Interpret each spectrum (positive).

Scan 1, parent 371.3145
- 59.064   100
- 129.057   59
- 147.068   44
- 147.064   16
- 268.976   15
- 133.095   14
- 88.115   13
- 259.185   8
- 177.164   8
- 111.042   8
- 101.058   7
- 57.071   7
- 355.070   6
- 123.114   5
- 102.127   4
Ion formula probably C22H43O4+. The call may need more than this one scan. Retention 10.0 min.

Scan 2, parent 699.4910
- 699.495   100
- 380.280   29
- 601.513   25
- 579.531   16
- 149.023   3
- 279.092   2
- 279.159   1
Ion formula probably C37H73NaO8P+. Retention 10.1 min.

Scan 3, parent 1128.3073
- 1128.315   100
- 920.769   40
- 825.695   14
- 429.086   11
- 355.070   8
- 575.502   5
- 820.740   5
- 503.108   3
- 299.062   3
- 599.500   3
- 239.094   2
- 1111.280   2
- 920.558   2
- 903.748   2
Likely siloxane background ion. This scan alone may not settle the call. Retention 10.1 min.

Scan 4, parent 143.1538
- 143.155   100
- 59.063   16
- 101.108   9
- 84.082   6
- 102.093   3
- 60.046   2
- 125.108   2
C8H19N2+; most likely C8H18N2 as [M+H]+. No structure assigned. Retention 9.8 min.

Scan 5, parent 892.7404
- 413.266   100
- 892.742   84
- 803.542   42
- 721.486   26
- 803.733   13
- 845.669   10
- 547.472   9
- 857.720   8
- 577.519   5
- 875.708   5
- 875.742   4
Ion formula probably C57H98NO6+. This scan alone may not settle the call. Retention 9.8 min.

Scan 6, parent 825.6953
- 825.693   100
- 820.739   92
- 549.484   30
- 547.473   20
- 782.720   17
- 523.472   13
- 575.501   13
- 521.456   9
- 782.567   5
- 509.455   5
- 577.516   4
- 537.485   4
Ion formula probably C51H94NaO6+. Retention 10.1 min.

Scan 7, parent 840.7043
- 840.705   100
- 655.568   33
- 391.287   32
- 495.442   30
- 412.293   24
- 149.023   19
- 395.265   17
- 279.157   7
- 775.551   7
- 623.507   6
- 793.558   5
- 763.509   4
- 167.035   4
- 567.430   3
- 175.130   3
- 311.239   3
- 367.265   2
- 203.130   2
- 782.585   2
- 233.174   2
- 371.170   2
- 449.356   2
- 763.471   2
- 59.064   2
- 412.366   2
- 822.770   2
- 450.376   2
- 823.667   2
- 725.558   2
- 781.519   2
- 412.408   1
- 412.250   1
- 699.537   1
Ion formula probably C53H94NO6+. Likely class: Glycerolipids. Retention 9.7 min.
Peak assignments: m/z 149.023 C8H5O3+; m/z 311.239 C22H31O+; m/z 367.265 C25H35O2+; m/z 391.287 C24H39O4+; m/z 395.265 C22H37NO5+•; m/z 412.250 C25H34NO4+; m/z 450.376 C31H48NO+; m/z 495.442 C31H59O4+; m/z 567.430 C36H57NO4+•; m/z 623.507 C41H67O4+; m/z 655.568 C43H75O4+ (loss of C10H19NO2); m/z 840.705 precursor

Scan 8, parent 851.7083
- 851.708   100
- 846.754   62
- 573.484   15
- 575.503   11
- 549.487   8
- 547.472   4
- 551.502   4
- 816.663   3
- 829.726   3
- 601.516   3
Ion formula probably C53H96NaO6+. Retention 10.2 min.

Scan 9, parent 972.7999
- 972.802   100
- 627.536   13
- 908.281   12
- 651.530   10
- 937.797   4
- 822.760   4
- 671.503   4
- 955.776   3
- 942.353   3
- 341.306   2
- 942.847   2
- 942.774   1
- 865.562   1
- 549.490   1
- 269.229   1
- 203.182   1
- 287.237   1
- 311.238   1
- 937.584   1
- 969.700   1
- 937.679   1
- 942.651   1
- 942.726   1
Ion formula C63H106NO6+; adduct and structure open. Retention 10.3 min.

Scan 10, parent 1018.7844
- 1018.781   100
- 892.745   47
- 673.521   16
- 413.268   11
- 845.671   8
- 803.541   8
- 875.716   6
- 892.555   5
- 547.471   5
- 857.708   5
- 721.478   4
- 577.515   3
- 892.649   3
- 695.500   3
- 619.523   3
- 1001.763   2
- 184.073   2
Ion formula C67H104NO6+; adduct and structure open. Likely class: Glycerolipids. This scan alone may not settle the call. Retention 9.8 min.
Peak assignments: m/z 413.268 C26H37O4+; m/z 619.523 C46H67+; m/z 673.521 C45H69O4+; m/z 845.671 C55H89O6+ (loss of C12H15N); m/z 857.708 C57H93O5+ (loss of C10H11NO); m/z 875.716 C57H95O6+ (loss of C10H9N); m/z 892.649 C58H86NO6+ (loss of C9H18); m/z 892.745 C57H98NO6+ (loss of C10H6); m/z 1001.763 C67H101O6+ (loss of NH3); m/z 1018.781 precursor

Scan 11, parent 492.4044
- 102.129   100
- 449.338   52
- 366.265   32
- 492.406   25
Ion formula probably C30H54NO4+. Retention 10.0 min.
Peak assignments: m/z 102.129 C6H16N+; m/z 366.265 C21H36NO4+ (loss of C9H18); m/z 492.406 precursor

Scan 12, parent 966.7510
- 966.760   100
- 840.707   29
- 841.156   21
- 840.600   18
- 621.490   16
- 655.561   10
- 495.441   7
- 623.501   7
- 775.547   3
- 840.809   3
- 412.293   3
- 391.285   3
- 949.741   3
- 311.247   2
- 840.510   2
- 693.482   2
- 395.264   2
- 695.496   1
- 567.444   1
Ion formula probably C63H100NO6+. Retention 9.7 min.
Peak assignments: m/z 391.285 C24H39O4+; m/z 495.441 C31H59O4+; m/z 567.444 C37H59O4+; m/z 621.490 C41H65O4+; m/z 623.501 C41H67O4+; m/z 966.760 precursor

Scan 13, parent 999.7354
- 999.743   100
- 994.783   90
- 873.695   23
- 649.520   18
Ion formula C65H100NaO6+; adduct and structure open. This ion alone may not settle the call. Retention 10.0 min.

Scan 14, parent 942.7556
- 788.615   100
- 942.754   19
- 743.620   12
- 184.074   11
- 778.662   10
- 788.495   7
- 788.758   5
Ion formula probably C61H100NO6+. This scan alone may not settle the call. Retention 9.9 min.
Peak assignments: m/z 184.074 C9H12O4+•; m/z 743.620 C47H83O6+ (loss of C14H17N); m/z 778.662 C55H86O2+•; m/z 788.615 C51H82NO5+ (loss of C10H18O); m/z 942.754 precursor

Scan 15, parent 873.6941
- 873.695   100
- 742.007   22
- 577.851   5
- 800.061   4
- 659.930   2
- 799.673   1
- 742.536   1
Ion formula C55H94NaO6+; adduct and structure open. This ion alone may not settle the call. Retention 10.0 min.

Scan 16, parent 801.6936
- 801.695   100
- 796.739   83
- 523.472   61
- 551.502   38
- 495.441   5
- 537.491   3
Ion formula C49H94NaO6+; adduct and structure open. This ion alone may not settle the call. Retention 10.3 min.
Peak assignments: m/z 537.491 C34H65O4+; m/z 801.695 precursor

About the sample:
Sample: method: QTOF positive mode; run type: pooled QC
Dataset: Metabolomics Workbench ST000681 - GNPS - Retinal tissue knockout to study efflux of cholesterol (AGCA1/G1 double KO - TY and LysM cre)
